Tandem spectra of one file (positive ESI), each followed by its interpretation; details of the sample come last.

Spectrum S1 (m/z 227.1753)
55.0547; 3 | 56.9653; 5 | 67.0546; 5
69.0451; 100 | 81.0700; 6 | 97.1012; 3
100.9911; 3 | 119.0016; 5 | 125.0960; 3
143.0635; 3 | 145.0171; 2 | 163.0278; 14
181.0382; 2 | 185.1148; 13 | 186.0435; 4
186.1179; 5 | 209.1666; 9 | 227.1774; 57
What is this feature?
Candidate ion formulas, none certain: C12H23N2O2+ (43% of fragment height). If C12H23N2O2+: main product ions: 81.0700 C6H9+, 69.0451 C3H5N2+, 67.0546 C5H7+. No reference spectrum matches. Observed at 2.0 min.

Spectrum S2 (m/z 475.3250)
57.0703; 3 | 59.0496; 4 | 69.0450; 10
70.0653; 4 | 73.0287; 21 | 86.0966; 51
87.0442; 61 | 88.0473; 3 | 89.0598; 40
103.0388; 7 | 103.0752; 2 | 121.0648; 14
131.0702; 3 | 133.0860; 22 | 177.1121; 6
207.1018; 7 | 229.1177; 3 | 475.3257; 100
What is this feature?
Small ions: 133.0860 C6H13O3+, 121.0648 C8H9O+, 103.0388 C4H7O3+, 89.0598 C4H9O2+, 87.0442 C4H7O2+, 86.0966 C5H12N+, 73.0287 C3H5O2+, 70.0653 C4H8N+, 69.0450 C3H5N2+, 59.0496 C3H7O+. Possible markers: 133.0860 (polyethylene glycol unit), 89.0598 (polyethylene glycol unit), 86.0966 (leucine or isoleucine immonium). Formula: undetermined. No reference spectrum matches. Observed at 2.0 min.

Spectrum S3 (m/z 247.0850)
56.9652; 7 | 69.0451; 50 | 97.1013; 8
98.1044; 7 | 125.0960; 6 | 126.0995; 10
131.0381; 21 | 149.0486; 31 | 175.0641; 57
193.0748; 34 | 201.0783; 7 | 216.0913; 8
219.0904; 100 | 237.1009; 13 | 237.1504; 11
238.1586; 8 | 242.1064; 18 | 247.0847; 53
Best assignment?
Mass differences fit CO to 219.0904. Small ions: 125.0960 C8H13O+, 97.1013 C7H13+, 69.0451 C3H5N2+. Formula: undetermined. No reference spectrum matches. Observed at 2.0 min.

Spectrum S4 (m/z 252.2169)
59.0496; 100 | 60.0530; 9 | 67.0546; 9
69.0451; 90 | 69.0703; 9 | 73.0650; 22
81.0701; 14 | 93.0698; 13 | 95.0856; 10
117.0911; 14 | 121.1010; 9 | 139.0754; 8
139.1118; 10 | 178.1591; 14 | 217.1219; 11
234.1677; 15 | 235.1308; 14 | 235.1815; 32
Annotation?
Ion formula probably C12H30NO4+. The call may need more than this one scan. Observed at 2.0 min.

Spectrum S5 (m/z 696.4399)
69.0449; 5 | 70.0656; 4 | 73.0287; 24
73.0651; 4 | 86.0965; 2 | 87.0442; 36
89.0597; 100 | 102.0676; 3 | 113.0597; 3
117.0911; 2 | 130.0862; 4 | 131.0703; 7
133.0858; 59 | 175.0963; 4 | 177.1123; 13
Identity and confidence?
Likely HO-PEG15-OH, OCCOCCOCCOCCOCCOCCOCCOCCOCCOCCOCCOCCOCCOCCOCCO (C30H62O16, [M+NH4]+). Estimated probability 0.87. Observed at 2.0 min.
Ranked candidates for C30H62O16 [M+NH4]+: HO-PEG15-OH, OCCOCCOCCOCCOCCOCCOCCOCCOCCOCCOCCOCCOCCOCCOCCO (87%); something else (13%)
Peak assignments: 177.1123: C8H17O4+ from *CCOCCOCCOCCO; 133.0858: C6H13O3+ from *CCOCCOCCO; 131.0703: C6H11O3+; 89.0597: C4H9O2+ from *CCOCCO; 87.0442: C4H7O2+; 73.0651: C4H9O+; 73.0287: C3H5O2+

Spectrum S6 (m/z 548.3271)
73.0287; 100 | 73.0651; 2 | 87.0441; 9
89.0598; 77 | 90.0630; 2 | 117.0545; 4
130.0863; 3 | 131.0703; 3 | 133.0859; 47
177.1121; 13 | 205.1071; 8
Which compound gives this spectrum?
Likely formula C23H46O13 ([M+NH4]+, ion C23H50NO13+). Class: Carboxylic acids and derivatives. Estimated probability 0.88. Observed at 2.0 min.
Ranked candidates for C23H46O13 [M+NH4]+: O=COCCOCCOCCOCCOCCOCCOCCOCCOCCOCCOCCO (in silico) (20%); something else (80%)
Peak assignments: 205.1071: C9H17O5+; 177.1121: C8H17O4+; 133.0859: C6H13O3+; 117.0545: C5H9O3+; 89.0598: C4H9O2+; 87.0441: C4H7O2+; 73.0287: C3H5O2+

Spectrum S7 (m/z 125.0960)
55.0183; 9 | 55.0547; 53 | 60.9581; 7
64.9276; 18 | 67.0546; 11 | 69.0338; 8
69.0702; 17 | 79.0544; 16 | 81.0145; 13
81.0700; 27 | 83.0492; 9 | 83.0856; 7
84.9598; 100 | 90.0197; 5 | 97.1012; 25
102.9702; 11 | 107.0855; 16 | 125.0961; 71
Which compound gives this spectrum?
The ion is C8H13O+. Estimated probability 1.00. Observed at 2.0 min.
Peak assignments: 125.0961: C8H13O+ (precursor); 107.0855: C8H11+; 97.1012: C7H13+; 83.0856: C6H11+; 83.0492: C5H7O+; 81.0700: C6H9+; 79.0544: C6H7+; 69.0702: C5H9+; 69.0338: C4H5O+; 67.0546: C5H7+; 55.0547: C4H7+; 55.0183: C3H3O+

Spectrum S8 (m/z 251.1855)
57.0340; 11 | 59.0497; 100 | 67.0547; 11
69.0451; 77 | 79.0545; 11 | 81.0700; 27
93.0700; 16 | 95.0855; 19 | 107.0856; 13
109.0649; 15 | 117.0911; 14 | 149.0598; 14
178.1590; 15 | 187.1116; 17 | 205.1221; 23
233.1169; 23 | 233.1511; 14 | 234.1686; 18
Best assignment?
Ion formula probably C12H27O5+. Estimated probability 0.55. Observed at 2.0 min.
Ranked candidates for C12H26O5 [M+H]+: Tetrapropylene glycol, CC(O)COC(C)COC(C)COC(C)CO (20%); something else (80%)
Peak assignments: 117.0911: C6H13O2+; 109.0649: C7H9O+; 107.0856: C8H11+; 95.0855: C7H11+; 93.0700: C7H9+; 81.0700: C6H9+; 79.0545: C6H7+; 67.0547: C5H7+; 59.0497: C3H7O+; 57.0340: C3H5O+

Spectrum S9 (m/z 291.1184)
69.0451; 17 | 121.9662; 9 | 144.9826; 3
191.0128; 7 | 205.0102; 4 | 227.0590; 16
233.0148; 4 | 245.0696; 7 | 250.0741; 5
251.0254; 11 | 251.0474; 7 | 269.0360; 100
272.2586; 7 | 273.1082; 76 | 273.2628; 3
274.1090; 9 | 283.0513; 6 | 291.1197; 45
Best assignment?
Ion formula probably C11H19N2O7+. The call may need more than this one scan. Observed at 2.0 min.

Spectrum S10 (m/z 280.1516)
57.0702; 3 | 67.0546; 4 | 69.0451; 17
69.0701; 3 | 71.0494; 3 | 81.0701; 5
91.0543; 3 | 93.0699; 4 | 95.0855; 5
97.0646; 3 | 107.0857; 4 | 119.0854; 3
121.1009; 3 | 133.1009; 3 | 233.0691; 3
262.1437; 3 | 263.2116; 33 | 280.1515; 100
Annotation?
Small ions: 121.1009 C9H13+, 107.0857 C8H11+, 97.0646 C6H9O+, 95.0855 C7H11+, 93.0699 C7H9+, 81.0701 C6H9+, 71.0494 C4H7O+, 69.0701 C5H9+, 69.0451 C3H5N2+, 67.0546 C5H7+, 57.0702 C4H9+. Formula: undetermined. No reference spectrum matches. Observed at 2.0 min.

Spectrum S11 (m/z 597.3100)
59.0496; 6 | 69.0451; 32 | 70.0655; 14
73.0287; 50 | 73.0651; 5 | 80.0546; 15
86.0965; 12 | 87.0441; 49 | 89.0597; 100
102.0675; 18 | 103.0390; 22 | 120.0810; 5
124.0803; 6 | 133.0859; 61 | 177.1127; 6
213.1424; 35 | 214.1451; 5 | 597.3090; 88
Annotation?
Small ions: 133.0859 C6H13O3+, 103.0390 C4H7O3+, 89.0597 C4H9O2+, 87.0441 C4H7O2+, 86.0965 C5H12N+, 73.0651 C4H9O+, 73.0287 C3H5O2+, 70.0655 C4H8N+, 69.0451 C3H5N2+, 59.0496 C3H7O+. Possible markers: 133.0859 (polyethylene glycol unit), 89.0597 (polyethylene glycol unit). Formula: undetermined. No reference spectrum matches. Observed at 2.1 min.

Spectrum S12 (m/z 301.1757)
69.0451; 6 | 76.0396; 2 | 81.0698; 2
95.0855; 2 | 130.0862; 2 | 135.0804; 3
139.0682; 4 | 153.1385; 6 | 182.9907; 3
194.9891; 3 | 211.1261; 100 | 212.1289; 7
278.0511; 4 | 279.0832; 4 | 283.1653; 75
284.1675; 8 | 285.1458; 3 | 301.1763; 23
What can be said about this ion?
Mass differences fit H2O to 283.1653. Small ions: 153.1385 C9H17N2+, 69.0451 C3H5N2+. Formula: undetermined. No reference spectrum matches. Observed at 2.1 min.

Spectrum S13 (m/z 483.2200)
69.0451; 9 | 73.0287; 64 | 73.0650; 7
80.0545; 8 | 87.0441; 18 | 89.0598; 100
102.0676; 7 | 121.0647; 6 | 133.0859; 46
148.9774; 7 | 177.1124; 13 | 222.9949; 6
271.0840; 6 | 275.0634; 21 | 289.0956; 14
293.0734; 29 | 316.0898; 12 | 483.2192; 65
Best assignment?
Small ions: 133.0859 C6H13O3+, 121.0647 C8H9O+, 89.0598 C4H9O2+, 87.0441 C4H7O2+, 73.0650 C4H9O+, 73.0287 C3H5O2+, 69.0451 C3H5N2+. Possible markers: 133.0859 (polyethylene glycol unit), 89.0598 (polyethylene glycol unit). Candidate ion formulas, none certain: C20H31N6O8+ (90% of fragment height). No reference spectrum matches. Observed at 2.1 min.

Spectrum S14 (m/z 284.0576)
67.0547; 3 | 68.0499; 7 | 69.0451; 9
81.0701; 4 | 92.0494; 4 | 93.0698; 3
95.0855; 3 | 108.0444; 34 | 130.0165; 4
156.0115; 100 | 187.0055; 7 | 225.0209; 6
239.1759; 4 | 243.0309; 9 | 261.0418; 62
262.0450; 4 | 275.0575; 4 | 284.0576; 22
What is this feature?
Small ions: 108.0444 C6H6NO+, 69.0451 C3H5N2+, 68.0499 C4H6N+. Formula: undetermined. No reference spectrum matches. Observed at 2.1 min.

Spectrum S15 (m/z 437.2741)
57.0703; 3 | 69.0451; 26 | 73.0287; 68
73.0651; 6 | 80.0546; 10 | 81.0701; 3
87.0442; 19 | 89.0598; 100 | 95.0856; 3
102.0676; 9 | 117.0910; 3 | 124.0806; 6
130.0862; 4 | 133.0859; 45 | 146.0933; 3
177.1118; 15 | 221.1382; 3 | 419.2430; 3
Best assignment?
Candidate ion formulas, none certain: C21H41O9+ (76% of fragment height). Top candidate: [M+H]+ of C21H40O9. If C21H41O9+: fragment formulas: 177.1118 C8H17O4+, 133.0859 C6H13O3+, 89.0598 C4H9O2+, 87.0442 C4H7O2+, 73.0651 C4H9O+, 73.0287 C3H5O2+. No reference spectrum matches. Observed at 2.1 min.

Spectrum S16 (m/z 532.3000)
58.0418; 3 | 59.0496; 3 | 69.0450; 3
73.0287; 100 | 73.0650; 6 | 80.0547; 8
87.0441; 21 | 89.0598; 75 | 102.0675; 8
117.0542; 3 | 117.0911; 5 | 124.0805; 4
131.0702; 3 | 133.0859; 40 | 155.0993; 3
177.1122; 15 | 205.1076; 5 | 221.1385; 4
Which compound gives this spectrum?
Small ions: 133.0859 C6H13O3+, 89.0598 C4H9O2+, 87.0441 C4H7O2+, 73.0650 C4H9O+, 73.0287 C3H5O2+. Possible markers: 133.0859 (polyethylene glycol unit), 89.0598 (polyethylene glycol unit). Formula: undetermined. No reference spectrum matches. Observed at 2.1 min.

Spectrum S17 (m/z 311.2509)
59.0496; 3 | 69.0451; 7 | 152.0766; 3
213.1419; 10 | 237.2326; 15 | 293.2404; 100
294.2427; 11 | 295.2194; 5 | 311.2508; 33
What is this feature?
Mass differences fit H2O to 293.2404. Small ions: 69.0451 C3H5N2+. Formula: undetermined. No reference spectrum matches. Observed at 2.1 min.

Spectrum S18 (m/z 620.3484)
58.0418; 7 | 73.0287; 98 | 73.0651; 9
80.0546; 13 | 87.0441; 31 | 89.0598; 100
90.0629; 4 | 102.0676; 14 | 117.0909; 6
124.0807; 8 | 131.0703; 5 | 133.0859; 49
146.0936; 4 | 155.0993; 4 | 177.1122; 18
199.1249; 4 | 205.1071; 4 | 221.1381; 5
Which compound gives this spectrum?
Likely formula C26H50O15 ([M+NH4]+, ion C26H54NO15+). Estimated probability 0.80. Observed at 2.1 min.
Ranked candidates for C26H50O15 [M+NH4]+: O=C(O)CCOCCOCCOCCOCCOCCOCCOCCOCCOCCOCCOCCC(=O)O (47%); something else (53%)
Peak assignments: 221.1381: C10H21O5+; 177.1122: C8H17O4+; 133.0859: C6H13O3+; 131.0703: C6H11O3+; 117.0909: C6H13O2+; 89.0598: C4H9O2+; 87.0441: C4H7O2+; 73.0651: C4H9O+; 73.0287: C3H5O2+

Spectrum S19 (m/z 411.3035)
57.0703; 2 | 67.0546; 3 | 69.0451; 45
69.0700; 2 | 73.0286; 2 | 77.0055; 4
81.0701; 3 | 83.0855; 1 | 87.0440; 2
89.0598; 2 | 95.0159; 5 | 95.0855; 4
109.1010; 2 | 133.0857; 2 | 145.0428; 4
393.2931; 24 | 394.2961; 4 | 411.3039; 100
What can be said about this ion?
Mass differences fit H2O to 393.2931. Small ions: 95.0855 C7H11+, 89.0598 C4H9O2+, 81.0701 C6H9+, 73.0286 C3H5O2+, 69.0451 C3H5N2+, 67.0546 C5H7+. Candidate ion formulas, none certain: C23H43N2O2S+ (92% of fragment height). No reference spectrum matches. Observed at 2.1 min.

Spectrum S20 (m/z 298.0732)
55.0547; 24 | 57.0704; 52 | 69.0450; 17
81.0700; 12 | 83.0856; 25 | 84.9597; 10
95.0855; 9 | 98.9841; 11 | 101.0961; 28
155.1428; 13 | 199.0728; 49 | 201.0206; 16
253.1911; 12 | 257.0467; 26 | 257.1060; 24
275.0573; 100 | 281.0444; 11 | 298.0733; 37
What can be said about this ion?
Small ions: 101.0961 C6H13O+, 95.0855 C7H11+, 83.0856 C6H11+, 81.0700 C6H9+, 69.0450 C3H5N2+, 57.0704 C4H9+, 55.0547 C4H7+. Formula: undetermined. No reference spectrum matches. Observed at 2.1 min.

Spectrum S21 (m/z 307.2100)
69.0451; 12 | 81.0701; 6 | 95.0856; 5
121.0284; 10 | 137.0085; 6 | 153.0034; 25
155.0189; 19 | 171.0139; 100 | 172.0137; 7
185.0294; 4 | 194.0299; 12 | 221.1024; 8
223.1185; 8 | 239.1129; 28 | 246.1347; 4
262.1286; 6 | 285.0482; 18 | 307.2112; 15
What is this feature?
Small ions: 95.0856 C7H11+, 81.0701 C6H9+, 69.0451 C3H5N2+. Formula: undetermined. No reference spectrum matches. Observed at 2.1 min.

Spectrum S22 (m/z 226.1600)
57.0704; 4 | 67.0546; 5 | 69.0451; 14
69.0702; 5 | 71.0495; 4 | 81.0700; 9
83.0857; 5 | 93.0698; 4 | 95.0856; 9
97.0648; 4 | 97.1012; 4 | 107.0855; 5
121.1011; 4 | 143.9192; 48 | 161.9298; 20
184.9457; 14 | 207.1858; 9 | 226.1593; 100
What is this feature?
Small ions: 121.1011 C9H13+, 107.0855 C8H11+, 95.0856 C7H11+, 93.0698 C7H9+, 81.0700 C6H9+, 69.0702 C5H9+, 67.0546 C5H7+. Formula: undetermined. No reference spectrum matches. Observed at 2.1 min.

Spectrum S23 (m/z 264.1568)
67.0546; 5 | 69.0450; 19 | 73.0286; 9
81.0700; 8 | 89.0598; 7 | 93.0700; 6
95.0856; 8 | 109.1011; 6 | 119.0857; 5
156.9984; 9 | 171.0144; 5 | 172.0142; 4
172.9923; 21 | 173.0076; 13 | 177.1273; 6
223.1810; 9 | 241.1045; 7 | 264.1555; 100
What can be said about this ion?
Small ions: 109.1011 C8H13+, 95.0856 C7H11+, 93.0700 C7H9+, 89.0598 C4H9O2+, 81.0700 C6H9+, 73.0286 C3H5O2+, 69.0450 C3H5N2+, 67.0546 C5H7+. Possible markers: 89.0598 (polyethylene glycol unit). Formula: undetermined. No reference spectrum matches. Observed at 2.1 min.

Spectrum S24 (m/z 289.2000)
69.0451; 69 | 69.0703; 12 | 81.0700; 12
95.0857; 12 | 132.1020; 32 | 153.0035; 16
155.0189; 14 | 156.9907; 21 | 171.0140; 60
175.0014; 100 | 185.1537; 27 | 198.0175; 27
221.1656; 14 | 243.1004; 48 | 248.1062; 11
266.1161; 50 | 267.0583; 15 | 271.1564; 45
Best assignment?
Small ions: 95.0857 C7H11+, 81.0700 C6H9+, 69.0703 C5H9+, 69.0451 C3H5N2+. Formula: undetermined. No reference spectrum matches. Observed at 2.2 min.

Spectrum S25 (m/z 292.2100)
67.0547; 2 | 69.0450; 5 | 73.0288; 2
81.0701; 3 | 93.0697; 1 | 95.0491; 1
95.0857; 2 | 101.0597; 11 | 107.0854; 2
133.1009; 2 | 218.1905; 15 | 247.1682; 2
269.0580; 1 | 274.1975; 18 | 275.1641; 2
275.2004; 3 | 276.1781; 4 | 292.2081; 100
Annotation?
Small ions: 133.1009 C10H13+, 107.0854 C8H11+, 101.0597 C5H9O2+, 95.0857 C7H11+, 93.0697 C7H9+, 81.0701 C6H9+, 73.0288 C3H5O2+, 69.0450 C3H5N2+, 67.0547 C5H7+. Formula: undetermined. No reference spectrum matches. Observed at 2.2 min.

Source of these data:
Instrument: Q Exactive
Study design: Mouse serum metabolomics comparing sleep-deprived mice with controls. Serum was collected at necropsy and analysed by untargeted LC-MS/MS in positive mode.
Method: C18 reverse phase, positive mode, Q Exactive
Run type: blank
Data set: ONR Primary - plasma
MassIVE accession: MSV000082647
